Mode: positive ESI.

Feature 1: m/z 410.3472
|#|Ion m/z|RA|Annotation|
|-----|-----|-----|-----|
|1|85.1012|20|C6H13+|
|2|89.0597|100||
|3|133.0859|58||
|4|151.0964|5|C6H15O4+|
|5|177.1121|11||
|6|195.1226|6|C8H19O5+|
|7|239.1488|29|C10H23O6+|
|8|243.2319|6||
|9|393.3209|32|C21H45O6+ loss of NH3|
-> [M+NH4]+ of C21H44O6; a weak lead is 2-[2-[2-[2-(2-undecoxyethoxy)ethoxy]ethoxy]ethoxy]ethanol, CCCCCCCCCCCOCCOCCOCCOCCOCCO or something close to it. Class: Organooxygen compounds. (p = 0.66). Retention time: 631 s.
Ranked candidates for C21H44O6 [M+NH4]+: 66% 2-[2-[2-[2-(2-undecoxyethoxy)ethoxy]ethoxy]ethoxy]ethanol, CCCCCCCCCCCOCCOCCOCCOCCOCCO; 5% CC(C)CCCCCCCCOCCOCCOCCOCCOCCO; 29% not listed

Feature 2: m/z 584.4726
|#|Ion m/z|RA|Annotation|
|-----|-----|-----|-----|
|1|89.0597|100|C4H9O2+|
|2|133.0859|75|C6H13O3+|
|3|177.1120|21|C8H17O4+|
|4|371.2276|35|C16H35O9+|
-> [M+NH4]+ of C30H62O9; a weak lead is CCCCCCCCCCCCCCOCCOCCOCCOCCOCCOCCOCCOCCO or something close to it. Class: Organooxygen compounds. (p = 0.60). Retention time: 666 s.
Ranked candidates for C30H62O9 [M+NH4]+: 60% CCCCCCCCCCCCCCOCCOCCOCCOCCOCCOCCOCCOCCO; 40% not listed

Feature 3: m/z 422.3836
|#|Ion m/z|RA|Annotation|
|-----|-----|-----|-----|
|1|85.1013|100|C6H13+|
|2|89.0598|50||
|3|99.1169|13|C7H15+|
|4|107.0704|10|C4H11O3+|
|5|113.1324|8|C8H17+|
|6|117.0910|14|C6H13O2+|
|7|147.1017|14|C7H15O3+|
|8|165.1121|9|C7H17O4+|
|9|183.2107|11|C13H27+|
|10|195.1224|10|C8H19O5+|
|11|223.1540|12|C10H23O5+|
|12|241.2519|12||
|13|299.2939|8||
|14|405.3573|25|C23H49O5+ loss of NH3|
-> [M+NH4]+ of C23H48O5; a weak lead is 2-[2-[2-(2-pentadecoxyethoxy)ethoxy]ethoxy]ethanol, CCCCCCCCCCCCCCCOCCOCCOCCOCCO or something close to it. Class: Organooxygen compounds. (p = 0.52). Retention time: 686 s.
Ranked candidates for C23H48O5 [M+NH4]+: 38% 2-[2-[2-(2-pentadecoxyethoxy)ethoxy]ethoxy]ethanol, CCCCCCCCCCCCCCCOCCOCCOCCOCCO; 4% 1-[2-[2-[2-(2-ethoxyethoxy)ethoxy]ethoxy]ethoxy]tridecane, CCCCCCCCCCCCCOCCOCCOCCOCCOCC; 3% CC(C)CCCC(C)CCCC(C)CCOCCOCCOCCOCCO; 55% not listed

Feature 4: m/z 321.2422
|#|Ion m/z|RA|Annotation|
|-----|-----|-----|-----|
|1|105.0700|5|C8H9+|
|2|107.0855|6|C8H11+|
|3|119.0854|6|C9H11+|
|4|121.0648|5|C8H9O+|
|5|147.1170|4|C11H15+|
|6|161.1322|5|C12H17+|
|7|163.1116|7|C11H15O+|
|8|177.1276|15|C12H17O+|
|9|261.2212|19|C18H29O+ loss of C2H4O2|
|10|271.2055|5|C19H27O+ loss of CH6O2|
|11|289.2162|100|C19H29O2+ loss of CH4O|
-> C20H33O3+; most likely C20H32O3 as [M+H]+. No structure assigned. (p = 0.89). Retention time: 653 s.

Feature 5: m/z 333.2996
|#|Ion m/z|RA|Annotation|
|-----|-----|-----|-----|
|1|81.0701|14|C6H9+|
|2|85.1012|63|C6H13+|
|3|89.0597|100||
|4|93.0698|14|C7H9+|
|5|97.0648|28|C6H9O+|
|6|105.0699|18|C8H9+|
|7|133.0857|19||
|8|145.1013|15||
|9|147.1170|24|C11H15+|
|10|151.0965|57|C6H15O4+|
|11|171.1173|19||
|12|189.1272|15||
|13|261.1475|18||
|14|301.2190|16||
-> [M+H]+ of C19H40O4; a weak lead is 2-[2-(2-tridecoxyethoxy)ethoxy]ethanol, CCCCCCCCCCCCCOCCOCCOCCO or something close to it. Class: Organooxygen compounds. (p = 0.51). Retention time: 646 s.
Ranked candidates for C19H40O4 [M+H]+: 27% 2-[2-(2-tridecoxyethoxy)ethoxy]ethanol, CCCCCCCCCCCCCOCCOCCOCCO; 73% not listed

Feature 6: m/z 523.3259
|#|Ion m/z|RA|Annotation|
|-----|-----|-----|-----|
|1|83.0492|10|C5H7O+|
|2|109.1012|10|C8H13+|
|3|127.0753|10|C7H11O2+|
|4|155.0701|11|C8H11O3+|
|5|245.1540|8|C16H21O2+|
|6|299.2003|12|C20H27O2+|
|7|327.1956|10||
|8|365.2109|13||
|9|383.2219|13||
|10|419.2584|8|C28H35O3+|
|11|427.2848|13|C27H39O4+ loss of C2H8O4|
|12|437.2685|43|C28H37O4+ loss of CH10O4|
|13|455.2791|100|C28H39O5+ loss of CH8O3|
|14|473.2898|30|C28H41O6+ loss of CH6O2|
-> C29H47O8+; most likely C29H46O8 as [M+H]+. No structure assigned. (p = 0.89). Retention time: 660 s.

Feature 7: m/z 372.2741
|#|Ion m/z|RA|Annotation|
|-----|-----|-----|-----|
|1|81.0701|20|C6H9+|
|2|88.0758|29|C4H10NO+|
|3|95.0855|24|C7H11+|
|4|107.0854|14|C8H11+|
|5|109.1011|26|C8H13+|
|6|121.1015|14|C9H13+|
|7|135.1164|17|C10H15+|
|8|201.0309|100||
|9|202.0344|72||
|10|273.1846|28|C18H25O2+ loss of C2H13NO3|
|11|291.1958|18|C18H27O3+ loss of C2H11NO2|
|12|305.2124|25||
|13|323.2211|20|C19H31O4+ loss of CH7NO|
|14|323.2586|18||
-> Best ion formula, uncertain: C20H38NO5+. (p = 0.56). Retention time: 631 s.

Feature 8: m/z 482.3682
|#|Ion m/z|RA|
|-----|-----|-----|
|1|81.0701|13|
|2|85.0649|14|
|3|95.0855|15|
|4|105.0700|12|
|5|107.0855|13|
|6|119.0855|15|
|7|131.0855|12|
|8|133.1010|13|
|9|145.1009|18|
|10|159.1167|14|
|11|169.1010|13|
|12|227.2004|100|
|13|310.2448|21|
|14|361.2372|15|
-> Candidate ion formulas, none certain: C24H52NO8+ (85% of fragment height). Top candidate: [M+NH4]+ of C24H48O8. If C24H52NO8+: fragments: 227.2004 C14H27O2+, 169.1010 C13H13+, 159.1167 C12H15+, 145.1009 C11H13+, 133.1010 C10H13+, 131.0855 C10H11+, 119.0855 C9H11+, 107.0855 C8H11+, 105.0700 C8H9+, 95.0855 C7H11+, 85.0649 C5H9O+, 81.0701 C6H9+. Retention time: 632 s.

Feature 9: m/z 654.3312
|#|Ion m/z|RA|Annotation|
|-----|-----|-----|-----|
|1|83.0492|7|C5H7O+|
|2|147.1167|14|C11H15+|
|3|239.0468|6|C11H12O4P+|
|4|337.0235|39|C11H15O8P2+|
|5|393.0867|18|C15H23O8P2+|
|6|469.1177|14|C21H27O8P2+|
|7|525.1801|47|C25H35O8P2+|
|8|581.2426|100|C29H43O8P2+ loss of C4H11N|
|9|637.3055|90|C33H51O8P2+ loss of NH3|
-> [M+NH4]+ of C33H50O8P2; best candidate, uncertain: CC(C)(C)c1ccc(OP2(=O)OCC3(CO2)COP(=O)(Oc2ccc(C(C)(C)C)cc2C(C)(C)C)OC3)c(C(C)(C)C)c1. Class: Organic phosphoric acids and derivatives. (p = 0.66). Retention time: 657 s.
Ranked candidates for C33H50O8P2 [M+NH4]+: 66% CC(C)(C)c1ccc(OP2(=O)OCC3(CO2)COP(=O)(Oc2ccc(C(C)(C)C)cc2C(C)(C)C)OC3)c(C(C)(C)C)c1; 34% not listed

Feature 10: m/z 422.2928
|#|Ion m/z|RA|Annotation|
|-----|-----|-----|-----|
|1|81.0701|23|C6H9+|
|2|95.0855|27|C7H11+|
|3|127.1118|22|C8H15O+|
|4|135.1170|17|C10H15+|
|5|147.1165|17|C11H15+|
|6|149.0234|100||
|7|161.1325|19|C12H17+|
|8|171.1379|67|C10H19O2+|
|9|172.1414|66||
|10|173.1445|32||
|11|217.1950|69|C16H25+|
|12|235.2056|83||
|13|267.2328|24|C17H31O2+|
|14|373.2407|21|C20H37O4S+ loss of CH7NO|
-> Best ion formula, uncertain: C21H44NO5S+. (p = 0.75). Retention time: 661 s.

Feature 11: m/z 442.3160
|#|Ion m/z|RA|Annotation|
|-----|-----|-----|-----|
|1|85.1012|9|C6H13+|
|2|87.0443|7|C4H7O2+|
|3|117.0546|100|C5H9O3+|
|4|121.0648|11|C8H9O+|
|5|165.0908|13|C10H13O2+|
|6|221.1166|5|C13H17O3+|
|7|247.2054|4|C17H27O+|
|8|291.2309|8|C19H31O2+|
|9|299.1491|17|C15H23O6+|
-> [M+NH4]+ of C24H40O6; a weak lead is CCCCCCCCCc1ccc(OCCOCCOCCOCC(=O)OC)cc1 or something close to it. Class: Phenol ethers. (p = 0.52). Retention time: 653 s.
Ranked candidates for C24H40O6 [M+NH4]+: 43% CCCCCCCCCc1ccc(OCCOCCOCCOCC(=O)OC)cc1; 4% CCCCCCC(C)(C)c1ccc(OCCOCCOCCOCC(=O)OC)cc1 (in silico); 53% not listed

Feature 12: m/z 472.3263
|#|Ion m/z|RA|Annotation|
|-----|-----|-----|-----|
|1|87.0441|62|C4H7O2+|
|2|89.0597|26||
|3|95.0854|19|C7H11+|
|4|103.0389|100|C4H7O3+|
|5|107.0854|19|C8H11+|
|6|109.0647|22|C7H9O+|
|7|121.0648|45|C8H9O+|
|8|135.0805|47|C9H11O+|
|9|149.0960|34|C10H13O+|
|10|165.0911|24|C10H13O2+|
|11|177.0911|27|C11H13O2+|
|12|179.1069|24|C11H15O2+|
|13|197.1172|49|C11H17O3+|
|14|329.1598|26|C16H25O7+|
-> [M+NH4]+ of C25H42O7; a weak lead is CCCCCCCCCc1ccc(OCCOCCOCCOCCOCC(=O)O)cc1 or something close to it. (p = 0.52). Retention time: 635 s.
Ranked candidates for C25H42O7 [M+NH4]+: 21% CCCCCCCCCc1ccc(OCCOCCOCCOCCOCC(=O)O)cc1; 9% CCC(C)CCC(CC)c1ccc(OCCOCCOCCOCCOCC(=O)O)cc1; 5% CCCCCCC(C)(C)c1ccc(OCCOCCOCCOCCOCC(=O)O)cc1 (in silico); 65% not listed

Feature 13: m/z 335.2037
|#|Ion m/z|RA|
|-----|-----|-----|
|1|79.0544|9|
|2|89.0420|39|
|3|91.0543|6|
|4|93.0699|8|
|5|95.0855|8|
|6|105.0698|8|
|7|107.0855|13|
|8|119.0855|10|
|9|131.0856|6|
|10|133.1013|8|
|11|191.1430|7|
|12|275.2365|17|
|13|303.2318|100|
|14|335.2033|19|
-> Low-mass fragments fit 133.1013 C10H13+, 131.0856 C10H11+, 119.0855 C9H11+, 107.0855 C8H11+, 105.0698 C8H9+, 95.0855 C7H11+, 93.0699 C7H9+, 91.0543 C7H7+, 79.0544 C6H7+. Candidate ion formulas, none certain: C20H31O2S+ (97% of fragment height). Retention time: 654 s.

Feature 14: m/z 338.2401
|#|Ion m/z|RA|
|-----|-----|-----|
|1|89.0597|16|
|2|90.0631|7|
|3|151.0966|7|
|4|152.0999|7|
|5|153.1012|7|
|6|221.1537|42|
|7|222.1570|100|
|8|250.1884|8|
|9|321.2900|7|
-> Low-mass fragments fit 89.0597 C4H9O2+. Retention time: 648 s.

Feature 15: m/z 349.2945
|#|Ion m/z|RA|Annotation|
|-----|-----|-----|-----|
|1|81.0701|5|C6H9+|
|2|85.1012|19|C6H13+|
|3|89.0597|100||
|4|107.0702|6|C4H11O3+|
|5|133.0859|39||
|6|151.0966|7|C6H15O4+|
|7|163.1116|4|C11H15O+|
|8|177.1121|7||
|9|191.1067|6||
|10|195.1226|27|C8H19O5+|
|11|198.1936|5||
|12|299.1992|5||
|13|317.2107|9||
|14|349.2975|6|precursor|
-> [M+H]+ of C19H40O5; a weak lead is 2-[2-[2-(2-undecoxyethoxy)ethoxy]ethoxy]ethanol, CCCCCCCCCCCOCCOCCOCCOCCO or something close to it. Class: Organooxygen compounds. (p = 0.53). Retention time: 632 s.
Ranked candidates for C19H40O5 [M+H]+: 53% 2-[2-[2-(2-undecoxyethoxy)ethoxy]ethoxy]ethanol, CCCCCCCCCCCOCCOCCOCCOCCO; 5% 2-[2-[2-[2-(3-methyldecoxy)ethoxy]ethoxy]ethoxy]ethanol, CCCCCCCC(C)CCOCCOCCOCCOCCO; 42% not listed

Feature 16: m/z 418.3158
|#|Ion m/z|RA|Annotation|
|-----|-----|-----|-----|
|1|81.0700|9|C6H9+|
|2|83.0856|35|C6H11+|
|3|97.1012|20|C7H13+|
|4|107.0853|13|C8H11+|
|5|111.0803|35|C7H11O+|
|6|125.0959|24|C8H13O+|
|7|139.0756|25|C8H11O2+|
|8|143.1065|9|C8H15O2+|
|9|153.0906|10|C9H13O2+|
|10|157.0858|25|C8H13O3+|
|11|171.1016|13|C9H15O3+|
|12|189.1120|100|C9H17O4+|
|13|203.1277|64|C10H19O4+|
|14|217.1433|14|C11H21O4+|
-> C22H44NO6+; most likely C22H40O6 as [M+NH4]+. No structure assigned. Class: Fatty Acyls. (p = 0.86). Retention time: 655 s.

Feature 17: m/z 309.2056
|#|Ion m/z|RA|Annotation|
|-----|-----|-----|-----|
|1|81.0700|8|C6H9+|
|2|95.0855|5|C7H11+|
|3|111.0440|15|C6H7O2+|
|4|135.1166|6|C10H15+|
|5|137.0596|100|C8H9O2+|
|6|147.1166|7|C11H15+|
|7|161.0960|7|C11H13O+|
|8|175.1115|6|C12H15O+|
|9|203.1793|11|C15H23+|
|10|231.1742|16|C16H23O+ loss of C2H6O3|
|11|235.1116|6||
|12|249.1847|16|C16H25O2+ loss of C2H4O2|
|13|277.1796|76|C17H25O3+ loss of CH4O|
|14|295.1902|31|C17H27O4+ loss of CH2|
-> C18H29O4+; most likely C18H28O4 as [M+H]+. No structure assigned. (p = 0.80). Retention time: 635 s.

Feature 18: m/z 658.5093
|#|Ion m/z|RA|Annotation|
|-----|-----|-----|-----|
|1|87.0442|8|C4H7O2+|
|2|89.0597|100|C4H9O2+|
|3|133.0859|72|C6H13O3+|
|4|177.1120|20|C8H17O4+|
|5|459.2796|18|C20H43O11+|
-> C33H72NO11+; most likely C33H68O11 as [M+NH4]+. No structure assigned. Class: Organooxygen compounds. (p = 0.78). Retention time: 651 s.
Ranked candidates for C33H68O11 [M+NH4]+: 23% C13-Alcohol-10-ethoxylate, CCCCCCCCCCCCCOCCOCCOCCOCCOCCOCCOCCOCCOCCOCCO; 20% CCCCCCCCCCCC(C)OCCOCCOCCOCCOCCOCCOCCOCCOCCOCCO; 5% CC(C)CCCCCCCCCCOCCOCCOCCOCCOCCOCCOCCOCCOCCOCCO; 52% not listed

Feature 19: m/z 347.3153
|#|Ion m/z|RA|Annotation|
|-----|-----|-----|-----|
|1|85.1013|43|C6H13+|
|2|89.0598|100||
|3|107.0703|15|C4H11O3+|
|4|133.0859|14||
|5|151.0963|24|C6H15O4+|
-> [M+H]+ of C20H42O4; probably 2-[2-(2-tetradecoxyethoxy)ethoxy]ethanol, CCCCCCCCCCCCCCOCCOCCOCCO or a near isomer. Class: Organooxygen compounds. (p = 0.72). Retention time: 673 s.
Ranked candidates for C20H42O4 [M+H]+: 72% 2-[2-(2-tetradecoxyethoxy)ethoxy]ethanol, CCCCCCCCCCCCCCOCCOCCOCCO; 28% not listed

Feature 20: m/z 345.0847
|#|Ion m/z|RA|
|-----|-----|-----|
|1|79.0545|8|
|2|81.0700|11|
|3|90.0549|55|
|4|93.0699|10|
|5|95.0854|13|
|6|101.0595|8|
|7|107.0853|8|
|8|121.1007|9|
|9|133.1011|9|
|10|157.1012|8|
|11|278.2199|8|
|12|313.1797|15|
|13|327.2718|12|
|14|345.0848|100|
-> Low-mass fragments fit 133.1011 C10H13+, 121.1007 C9H13+, 107.0853 C8H11+, 101.0595 C5H9O2+, 95.0854 C7H11+, 93.0699 C7H9+, 90.0549 C3H8NO2+, 81.0700 C6H9+, 79.0545 C6H7+. Candidate ion formulas, none certain: C14H18ClN2O6+ (72% of fragment height). Retention time: 639 s.

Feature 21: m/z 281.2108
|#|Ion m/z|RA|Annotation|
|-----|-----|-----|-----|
|1|81.0700|20|C6H9+|
|2|93.0699|19|C7H9+|
|3|95.0855|39|C7H11+|
|4|107.0855|19|C8H11+|
|5|109.1012|20|C8H13+|
|6|119.0855|16|C9H11+|
|7|121.1010|17|C9H13+|
|8|123.0804|44|C8H11O+|
|9|133.1012|30|C10H13+|
|10|147.1167|18|C11H15+|
|11|182.1903|41||
|12|203.1794|17|C15H23+ loss of C2H6O3|
|13|238.2529|100||
|14|249.1848|78|C16H25O2+ loss of CH4O|
-> The ion is C17H29O3+. (p = 0.97). Retention time: 633 s.

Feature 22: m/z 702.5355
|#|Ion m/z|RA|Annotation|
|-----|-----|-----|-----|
|1|87.0442|9|C4H7O2+|
|2|89.0598|100|C4H9O2+|
|3|130.1136|4||
|4|133.0859|53|C6H13O3+|
|5|177.1120|12|C8H17O4+|
|6|314.0087|6||
|7|363.3297|6||
|8|375.7025|5||
|9|399.7728|6||
|10|499.4075|5||
|11|503.3063|16|C22H47O12+|
-> Best ion formula, uncertain: C35H76NO12+. (p = 0.58). Retention time: 651 s.
Ranked candidates for C35H72O12 [M+NH4]+: 41% CCCCCCCCCCCCCOCCOCCOCCOCCOCCOCCOCCOCCOCCOCCOCCO; 59% not listed

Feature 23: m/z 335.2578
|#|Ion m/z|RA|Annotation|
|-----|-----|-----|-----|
|1|79.0545|14|C6H7+|
|2|81.0701|12|C6H9+|
|3|89.0420|85||
|4|91.0542|12|C7H7+|
|5|93.0698|14|C7H9+|
|6|95.0855|11|C7H11+|
|7|105.0698|18|C8H9+|
|8|107.0856|18|C8H11+|
|9|117.0700|15|C9H9+|
|10|119.0855|17|C9H11+|
|11|131.0855|14|C10H11+|
|12|275.2372|15|C19H31O+ loss of C2H4O2|
|13|303.2317|100|C20H31O2+ loss of CH4O|
|14|335.2559|21|precursor|
-> C21H35O3+; most likely C21H34O3 as [M+H]+. No structure assigned. (p = 0.82). Retention time: 654 s.

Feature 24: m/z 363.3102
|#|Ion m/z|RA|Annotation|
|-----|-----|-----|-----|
|1|79.0545|9|C6H7+|
|2|81.0700|14|C6H9+|
|3|89.0420|20||
|4|89.0598|100||
|5|91.0543|10|C7H7+|
|6|93.0699|11|C7H9+|
|7|107.0854|11|C8H11+|
|8|119.0856|11|C9H11+|
|9|121.1012|11|C9H13+|
|10|131.0857|15|C10H11+|
|11|133.0858|46||
|12|133.1012|40|C10H13+|
|13|145.1012|11|C11H13+|
|14|195.1227|59|C8H19O5+|
-> [M+H]+ of C20H42O5; probably 3,6,9,12-Tetraoxatetracosan-1-ol, CCCCCCCCCCCCOCCOCCOCCOCCO or a near isomer. Class: Organooxygen compounds. (p = 0.77). Retention time: 644 s.
Ranked candidates for C20H42O5 [M+H]+: 22% 3,6,9,12-Tetraoxatetracosan-1-ol, CCCCCCCCCCCCOCCOCCOCCOCCO; 78% not listed

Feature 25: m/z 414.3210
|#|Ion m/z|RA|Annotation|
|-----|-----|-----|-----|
|1|85.1012|18|C6H13+|
|2|89.0597|44||
|3|93.0699|8|C7H9+|
|4|121.0647|63|C8H9O+|
|5|133.0858|23||
|6|147.0804|5|C10H11O+|
|7|165.0910|43|C10H13O2+|
|8|177.1122|5||
|9|209.1171|11|C12H17O3+|
|10|247.2056|5||
|11|271.1539|100|C14H23O5+|
|12|291.2318|5||
|13|397.2947|7|C23H41O5+ loss of NH3|
-> C23H44NO5+; most likely C23H40O5 as [M+NH4]+. No structure assigned. (p = 1.00). Retention time: 636 s.
Ranked candidates for C23H40O5 [M+NH4]+: 30% CCCCCCC(C)(C)c1ccc(OCCOCCOCCOCCO)cc1; 70% not listed

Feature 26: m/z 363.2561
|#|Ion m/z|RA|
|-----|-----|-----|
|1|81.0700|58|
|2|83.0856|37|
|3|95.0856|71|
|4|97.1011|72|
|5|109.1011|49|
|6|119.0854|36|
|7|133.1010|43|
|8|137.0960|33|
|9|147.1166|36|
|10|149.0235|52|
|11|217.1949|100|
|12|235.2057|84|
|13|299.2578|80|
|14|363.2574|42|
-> Candidate ion formulas, none certain: C19H39O4S+ (100% of fragment height). Top candidate: [M+H]+ of C19H38O4S. If C19H39O4S+: assigned ions: 299.2578 C18H35O3+, 235.2057 C16H27O+, 217.1949 C16H25+, 147.1166 C11H15+, 137.0960 C9H13O+, 133.1010 C10H13+, 119.0854 C9H11+, 109.1011 C8H13+, 97.1011 C7H13+, 95.0856 C7H11+, 83.0856 C6H11+, 81.0700 C6H9+. Retention time: 678 s.

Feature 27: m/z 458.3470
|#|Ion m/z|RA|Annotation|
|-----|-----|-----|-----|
|1|85.1012|21|C6H13+|
|2|89.0597|79||
|3|93.0699|9|C7H9+|
|4|121.0647|73|C8H9O+|
|5|133.0859|60||
|6|147.0804|11|C10H11O+|
|7|165.0910|51|C10H13O2+|
|8|177.1123|9||
|9|209.1171|20|C12H17O3+|
|10|227.1268|6|C12H19O4+|
|11|247.2055|19|C17H27O+|
|12|291.2318|21||
|13|315.1802|100|C16H27O6+|
|14|441.3208|28|C25H45O6+ loss of NH3|
-> [M+NH4]+ of C25H44O6; a weak lead is CCCCCCCCCc1ccc(OCCOCCOCCOCCOCCO)cc1 or something close to it. Class: Benzene and substituted derivatives. (p = 0.51). Retention time: 636 s.
Ranked candidates for C25H44O6 [M+NH4]+: 28% CCCCCCC(C)(C)c1ccc(OCCOCCOCCOCCOCCO)cc1; 14% CCCCCCCCCc1ccc(OCCOCCOCCOCCOCCO)cc1; 58% not listed

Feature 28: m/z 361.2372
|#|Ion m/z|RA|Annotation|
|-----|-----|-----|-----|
|1|81.0700|77|C6H9+|
|2|91.0542|100|C7H7+|
|3|93.0698|60|C7H9+|
|4|95.0854|85|C7H11+|
|5|105.0700|51|C8H9+|
|6|107.0855|55|C8H11+|
|7|119.0854|51|C9H11+|
|8|147.1167|55|C11H15+|
|9|165.0910|70|C10H13O2+|
|10|171.1171|61|C13H15+|
|11|213.1278|54|C15H17O+|
|12|245.1538|51|C16H21O2+|
|13|269.3038|54||
|14|329.2101|69|C21H29O3+ loss of CH4O|
-> C22H33O4+; most likely C22H32O4 as [M+H]+. No structure assigned. (p = 0.84). Retention time: 640 s.
Ranked candidates for C22H32O4 [M+H]+: 29% Iloprost, CC#CCC(C)C(O)C=CC1C(O)CC2CC(=CCCCC(=O)O)CC21; 4% COC(=O)CCCC=CCC=CCC=CCC#CCCCCC(=O)OC (in silico); 67% not listed

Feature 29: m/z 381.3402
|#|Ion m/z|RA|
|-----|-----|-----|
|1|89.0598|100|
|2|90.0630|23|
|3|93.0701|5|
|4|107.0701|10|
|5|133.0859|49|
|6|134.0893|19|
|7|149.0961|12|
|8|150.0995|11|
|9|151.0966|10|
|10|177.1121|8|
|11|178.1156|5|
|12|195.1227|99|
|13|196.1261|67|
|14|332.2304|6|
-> Low-mass fragments fit 151.0966 C6H15O4+, 149.0961 C10H13O+, 133.0859 C6H13O3+, 107.0701 C4H11O3+, 93.0701 C7H9+, 89.0598 C4H9O2+. Retention time: 643 s.

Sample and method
Source given for the study: Ocean Environmental Samples
Instrument: Q Exactive
Sample: method: Q Exactive LC-MS
Title: 220420 PlumesBlooms EnvMetabOrbi
Keywords: Ocean
Repository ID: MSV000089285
